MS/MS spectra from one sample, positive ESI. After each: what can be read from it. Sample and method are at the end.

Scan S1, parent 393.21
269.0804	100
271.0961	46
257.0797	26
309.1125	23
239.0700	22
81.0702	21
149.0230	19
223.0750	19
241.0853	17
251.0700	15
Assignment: Low-mass fragments fit 81.0702 C6H9+. No formula scored well. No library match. Eluted at 368 s.

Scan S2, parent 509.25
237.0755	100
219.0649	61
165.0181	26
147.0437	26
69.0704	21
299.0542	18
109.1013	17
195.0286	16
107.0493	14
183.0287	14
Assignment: Low-mass fragments fit 109.1013 C8H13+, 107.0493 C7H7O+, 69.0704 C5H9+. No formula scored well. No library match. Eluted at 369 s.

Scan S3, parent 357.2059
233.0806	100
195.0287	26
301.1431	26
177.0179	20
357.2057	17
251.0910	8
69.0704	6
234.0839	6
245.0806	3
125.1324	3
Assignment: Low-mass fragments fit 69.0704 C5H9+. No formula scored well. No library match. Eluted at 373 s.

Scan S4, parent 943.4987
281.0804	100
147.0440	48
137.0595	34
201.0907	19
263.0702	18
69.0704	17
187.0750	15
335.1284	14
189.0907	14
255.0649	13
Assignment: Low-mass fragments fit 69.0704 C5H9+. No formula scored well. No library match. Eluted at 374 s.

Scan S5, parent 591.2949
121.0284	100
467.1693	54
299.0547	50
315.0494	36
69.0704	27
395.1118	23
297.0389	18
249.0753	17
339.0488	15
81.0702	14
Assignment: Low-mass fragments fit 81.0702 C6H9+, 69.0704 C5H9+. No formula scored well. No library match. Eluted at 374 s.

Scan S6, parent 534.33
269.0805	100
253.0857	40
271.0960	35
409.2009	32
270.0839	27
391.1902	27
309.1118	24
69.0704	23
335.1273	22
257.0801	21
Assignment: C34H45O5+; most likely C34H44O5 as [M+H]+. No structure assigned. The selected precursor is its M+1 isotope peak. Eluted at 376 s.

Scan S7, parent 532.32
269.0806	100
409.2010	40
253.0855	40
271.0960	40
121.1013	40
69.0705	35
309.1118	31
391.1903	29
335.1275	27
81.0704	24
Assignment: Low-mass fragments fit 81.0704 C6H9+, 69.0705 C5H9+. No formula scored well. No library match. Eluted at 377 s.

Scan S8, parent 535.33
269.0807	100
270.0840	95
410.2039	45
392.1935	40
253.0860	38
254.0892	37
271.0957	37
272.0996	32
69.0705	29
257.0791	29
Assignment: Low-mass fragments fit 69.0705 C5H9+. No formula scored well. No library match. Eluted at 377 s.

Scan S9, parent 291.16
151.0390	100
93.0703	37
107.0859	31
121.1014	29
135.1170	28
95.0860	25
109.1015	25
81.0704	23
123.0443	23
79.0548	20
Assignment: Low-mass fragments fit 135.1170 C10H15+, 123.0443 C7H7O2+, 109.1015 C8H13+, 107.0859 C8H11+, 95.0860 C7H11+, 93.0703 C7H9+, 81.0704 C6H9+, 79.0548 C6H7+. No formula scored well. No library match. Eluted at 378 s.

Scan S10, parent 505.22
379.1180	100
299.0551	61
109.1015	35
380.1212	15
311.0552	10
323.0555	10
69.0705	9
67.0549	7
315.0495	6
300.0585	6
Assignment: Low-mass fragments fit 109.1015 C8H13+. No formula scored well. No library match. Eluted at 378 s.

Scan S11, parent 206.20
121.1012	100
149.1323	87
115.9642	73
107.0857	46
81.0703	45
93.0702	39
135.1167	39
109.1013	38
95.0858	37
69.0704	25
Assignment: No formula scored well. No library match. Eluted at 378 s.

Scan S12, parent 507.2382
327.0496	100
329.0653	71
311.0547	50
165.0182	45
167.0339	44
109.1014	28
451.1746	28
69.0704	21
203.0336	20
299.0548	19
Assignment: Low-mass fragments fit 109.1014 C8H13+, 69.0704 C5H9+. No formula scored well. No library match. Eluted at 379 s.

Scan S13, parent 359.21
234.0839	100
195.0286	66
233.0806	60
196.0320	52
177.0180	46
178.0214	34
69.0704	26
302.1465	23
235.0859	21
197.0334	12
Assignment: Low-mass fragments fit 69.0704 C5H9+. No formula scored well. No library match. Eluted at 380 s.

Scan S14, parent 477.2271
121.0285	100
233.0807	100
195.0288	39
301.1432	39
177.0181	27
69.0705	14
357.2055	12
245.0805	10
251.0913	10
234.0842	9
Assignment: Low-mass fragments fit 69.0705 C5H9+. No formula scored well. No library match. Eluted at 380 s.

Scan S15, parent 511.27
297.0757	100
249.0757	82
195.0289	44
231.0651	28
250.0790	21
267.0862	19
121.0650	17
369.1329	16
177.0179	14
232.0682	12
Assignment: Low-mass fragments fit 121.0650 C8H9O+. No formula scored well. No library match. Eluted at 380 s.

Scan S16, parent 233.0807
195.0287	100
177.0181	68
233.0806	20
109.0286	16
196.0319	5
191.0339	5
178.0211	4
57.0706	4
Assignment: Low-mass fragments fit 109.0286 C6H5O2+. No formula scored well. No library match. Eluted at 381 s.

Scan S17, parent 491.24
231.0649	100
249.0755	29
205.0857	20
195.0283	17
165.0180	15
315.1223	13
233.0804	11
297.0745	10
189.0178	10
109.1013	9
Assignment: Low-mass fragments fit 165.0180 C8H5O4+, 109.1013 C8H13+. No formula scored well. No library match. Eluted at 382 s.

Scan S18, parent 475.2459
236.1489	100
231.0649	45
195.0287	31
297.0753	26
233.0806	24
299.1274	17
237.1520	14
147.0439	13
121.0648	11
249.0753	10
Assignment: Low-mass fragments fit 121.0648 C8H9O+. No formula scored well. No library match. Eluted at 382 s.

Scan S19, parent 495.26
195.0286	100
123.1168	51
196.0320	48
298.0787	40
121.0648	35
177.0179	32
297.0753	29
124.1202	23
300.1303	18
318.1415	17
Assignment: Low-mass fragments fit 123.1168 C9H15+, 121.0648 C8H9O+. No formula scored well. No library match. Eluted at 383 s.

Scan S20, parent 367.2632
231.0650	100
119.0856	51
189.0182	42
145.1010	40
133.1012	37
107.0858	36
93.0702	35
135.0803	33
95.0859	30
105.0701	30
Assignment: Low-mass fragments fit 145.1010 C11H13+, 135.0803 C9H11O+, 133.1012 C10H13+, 119.0856 C9H11+, 107.0858 C8H11+, 105.0701 C8H9+, 95.0859 C7H11+, 93.0702 C7H9+. No formula scored well. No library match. Eluted at 383 s.

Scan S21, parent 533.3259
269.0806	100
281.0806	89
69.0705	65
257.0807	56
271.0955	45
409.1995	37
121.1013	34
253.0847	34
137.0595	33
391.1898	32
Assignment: Low-mass fragments fit 69.0705 C5H9+. No formula scored well. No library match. Eluted at 383 s.

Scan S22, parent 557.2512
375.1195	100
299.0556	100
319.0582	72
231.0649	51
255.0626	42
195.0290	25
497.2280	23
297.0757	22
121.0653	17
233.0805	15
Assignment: Low-mass fragments fit 121.0653 C8H9O+. No formula scored well. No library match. Eluted at 384 s.

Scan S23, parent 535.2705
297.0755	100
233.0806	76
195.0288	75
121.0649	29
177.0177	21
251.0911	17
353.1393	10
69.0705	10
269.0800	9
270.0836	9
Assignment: Low-mass fragments fit 121.0649 C8H9O+, 69.0705 C5H9+. No formula scored well. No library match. Eluted at 384 s.

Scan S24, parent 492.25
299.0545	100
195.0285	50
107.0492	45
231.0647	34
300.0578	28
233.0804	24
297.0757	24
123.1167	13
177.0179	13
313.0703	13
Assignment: Low-mass fragments fit 123.1167 C9H15+, 107.0492 C7H7O+. No formula scored well. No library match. Eluted at 389 s.

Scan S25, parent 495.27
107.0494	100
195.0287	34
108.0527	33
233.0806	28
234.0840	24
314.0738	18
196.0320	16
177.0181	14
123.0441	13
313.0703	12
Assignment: Low-mass fragments fit 123.0441 C7H7O2+, 107.0494 C7H7O+. No formula scored well. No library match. Eluted at 395 s.

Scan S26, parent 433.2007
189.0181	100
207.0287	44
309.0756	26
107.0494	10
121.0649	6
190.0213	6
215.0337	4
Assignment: Low-mass fragments fit 121.0649 C8H9O+, 107.0494 C7H7O+. No formula scored well. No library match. Eluted at 395 s.

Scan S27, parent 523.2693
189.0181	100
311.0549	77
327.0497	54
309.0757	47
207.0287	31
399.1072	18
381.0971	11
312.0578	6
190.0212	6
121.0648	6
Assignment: Low-mass fragments fit 121.0648 C8H9O+. No formula scored well. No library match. Eluted at 395 s.

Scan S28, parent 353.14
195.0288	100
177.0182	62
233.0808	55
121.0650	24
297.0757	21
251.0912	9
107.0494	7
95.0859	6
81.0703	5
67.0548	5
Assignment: Low-mass fragments fit 121.0650 C8H9O+, 107.0494 C7H7O+, 95.0859 C7H11+, 81.0703 C6H9+. No formula scored well. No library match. Eluted at 397 s.

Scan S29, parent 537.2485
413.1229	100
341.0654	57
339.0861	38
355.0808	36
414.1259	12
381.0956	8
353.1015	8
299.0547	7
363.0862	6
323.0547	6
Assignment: No formula scored well. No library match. Eluted at 398 s.

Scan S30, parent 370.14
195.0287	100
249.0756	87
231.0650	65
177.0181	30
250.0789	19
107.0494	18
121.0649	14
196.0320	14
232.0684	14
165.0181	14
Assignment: Low-mass fragments fit 165.0181 C8H5O4+, 121.0649 C8H9O+, 107.0494 C7H7O+. No formula scored well. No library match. Eluted at 400 s.

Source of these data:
Organism or sample type: Euphorbiaceae
MS platform: Q-Exactive Plus
Preparation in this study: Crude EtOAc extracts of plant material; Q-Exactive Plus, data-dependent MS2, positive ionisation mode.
Extract: ethyl acetate
Material: plant crude extract
Method: Q-Exactive Plus, ddMS2, positive mode
Setting: New Caledonia
Title: New Caledonian Euphorbiaceae part1
